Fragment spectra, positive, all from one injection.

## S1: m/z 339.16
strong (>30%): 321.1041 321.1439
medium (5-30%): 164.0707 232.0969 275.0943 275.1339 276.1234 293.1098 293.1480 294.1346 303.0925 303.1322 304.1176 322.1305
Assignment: Reads as calcium adduct ion (CaC15H27N2O4+). RT 166 s.

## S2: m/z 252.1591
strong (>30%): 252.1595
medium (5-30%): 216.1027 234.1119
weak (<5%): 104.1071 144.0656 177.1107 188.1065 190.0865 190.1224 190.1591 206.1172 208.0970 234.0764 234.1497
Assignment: Fragments with one fitting formula: 144.0656 C6H10NO3+, 104.1071 C5H14NO+. Formula: undetermined. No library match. RT 166 s.

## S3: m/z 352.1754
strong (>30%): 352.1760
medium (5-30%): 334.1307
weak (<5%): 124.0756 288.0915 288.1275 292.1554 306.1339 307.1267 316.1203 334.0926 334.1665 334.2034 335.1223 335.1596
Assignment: Fragments with one fitting formula: 124.0756 C7H10NO+. Formula: undetermined. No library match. RT 166 s.

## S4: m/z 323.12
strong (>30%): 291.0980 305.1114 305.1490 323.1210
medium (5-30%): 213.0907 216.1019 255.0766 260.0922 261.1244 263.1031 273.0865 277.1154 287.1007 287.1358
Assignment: Formula: undetermined. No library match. RT 167 s.

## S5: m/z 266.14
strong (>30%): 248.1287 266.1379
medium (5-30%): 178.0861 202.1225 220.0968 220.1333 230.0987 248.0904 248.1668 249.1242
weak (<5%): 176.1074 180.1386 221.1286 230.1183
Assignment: Reads as calcium adduct ion (CaC11H25NO2Na+). RT 167 s.

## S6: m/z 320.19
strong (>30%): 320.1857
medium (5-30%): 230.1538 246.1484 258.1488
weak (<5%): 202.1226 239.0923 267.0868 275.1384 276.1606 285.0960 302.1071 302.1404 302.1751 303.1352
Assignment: Reads as calcium adduct ion (CaC17H30NO2+). RT 168 s.

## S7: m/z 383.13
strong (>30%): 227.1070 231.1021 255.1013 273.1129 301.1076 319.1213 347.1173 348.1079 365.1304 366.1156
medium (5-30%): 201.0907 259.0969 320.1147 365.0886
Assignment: Reads as calcium adduct ion (CaC18H28O4Cl+). RT 168 s.

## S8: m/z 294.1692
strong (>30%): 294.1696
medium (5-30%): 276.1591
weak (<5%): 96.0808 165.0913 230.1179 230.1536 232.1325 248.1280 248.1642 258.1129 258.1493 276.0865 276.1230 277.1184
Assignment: Fragments with one fitting formula: 165.0913 C10H13O2+, 96.0808 C6H10N+. Formula: undetermined. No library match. RT 169 s.

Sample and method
Source given for the study: environmental samples
MS platform: Q Exactive
Setting: coral reef
Extract: PPL solid phase extraction
Material: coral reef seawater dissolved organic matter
Study: Coral Reef DOM - HRAMP
Tags: Coral reef, DOM, Dissolved Organic Matter, Environmental Metabolomics
